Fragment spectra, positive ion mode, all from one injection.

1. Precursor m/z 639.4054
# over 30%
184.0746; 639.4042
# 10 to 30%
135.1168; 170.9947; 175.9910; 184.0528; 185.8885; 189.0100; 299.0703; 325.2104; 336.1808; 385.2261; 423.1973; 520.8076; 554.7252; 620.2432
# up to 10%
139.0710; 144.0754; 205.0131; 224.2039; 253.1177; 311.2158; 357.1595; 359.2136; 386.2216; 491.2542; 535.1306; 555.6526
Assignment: Unknown. RT 2.5 min.

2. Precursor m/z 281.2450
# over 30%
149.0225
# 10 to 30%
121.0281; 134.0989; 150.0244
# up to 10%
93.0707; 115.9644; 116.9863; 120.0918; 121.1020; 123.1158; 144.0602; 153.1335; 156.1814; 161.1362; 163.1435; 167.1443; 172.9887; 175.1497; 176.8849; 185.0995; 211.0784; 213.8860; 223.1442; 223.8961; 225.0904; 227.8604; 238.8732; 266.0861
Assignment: Ion formula probably C18H33O2+. This scan alone may not settle the call. Some main peaks are unassigned, so the spectrum may be mixed. RT 14.5 min.

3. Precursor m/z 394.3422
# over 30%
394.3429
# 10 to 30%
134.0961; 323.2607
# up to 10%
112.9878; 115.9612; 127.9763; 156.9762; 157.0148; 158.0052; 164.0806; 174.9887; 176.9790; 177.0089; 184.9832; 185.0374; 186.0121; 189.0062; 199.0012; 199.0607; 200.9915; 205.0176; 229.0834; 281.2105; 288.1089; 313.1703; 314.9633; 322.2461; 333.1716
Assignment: Ion formula probably C28H44N+. This scan alone may not settle the call. RT 15.0 min.

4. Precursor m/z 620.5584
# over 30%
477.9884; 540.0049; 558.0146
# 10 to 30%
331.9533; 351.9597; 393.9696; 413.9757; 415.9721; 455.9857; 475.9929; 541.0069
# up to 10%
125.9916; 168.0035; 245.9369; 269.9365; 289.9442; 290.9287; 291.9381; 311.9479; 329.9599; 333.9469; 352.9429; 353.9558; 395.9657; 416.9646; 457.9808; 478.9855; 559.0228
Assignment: Likely inorganic or metal-containing ion. RT 17.8 min.

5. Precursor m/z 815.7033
# over 30%
184.0741
# 10 to 30%
185.0793; 208.0012; 815.6990 [precursor]
# up to 10%
57.9562; 125.0017; 158.8670; 167.0342; 186.0784; 190.9005; 272.9835; 299.0535; 339.2863 [C21H39O3+]; 373.1580; 444.6909; 450.9248; 466.6691; 536.7603; 550.3758; 566.6812; 579.6297; 673.5811; 687.6291; 704.5156; 746.6989; 750.5332; 767.9282; 812.5936
Assignment: C47H96N2O6P+; most likely C47H95N2O6P as [M+H]+. No structure assigned. Likely class: Sphingolipids. RT 19.4 min.

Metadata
MS platform: maXis
This injection: method: organic extract, maXis; run type: blank
Project: Human dataset
Repository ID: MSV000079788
